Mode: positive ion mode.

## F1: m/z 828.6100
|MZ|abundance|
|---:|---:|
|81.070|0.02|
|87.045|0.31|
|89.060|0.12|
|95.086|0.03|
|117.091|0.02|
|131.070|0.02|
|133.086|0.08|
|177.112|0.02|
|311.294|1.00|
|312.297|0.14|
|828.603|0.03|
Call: By mass alone: 89.060 C4H9O2+, 87.045 C4H7O2+. Observed at 6.1 min.

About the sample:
Organism: Homo sapiens
Acquired on: Q Exactive
Preparation in this study: Dry skin swabs extracted and analysed by LC-MS on a Q Exactive; injection and extraction blanks included.
Sample: clinical group: post rupture; time: 14 days since placement; material: skin swab, left hip (dry swab)
Study: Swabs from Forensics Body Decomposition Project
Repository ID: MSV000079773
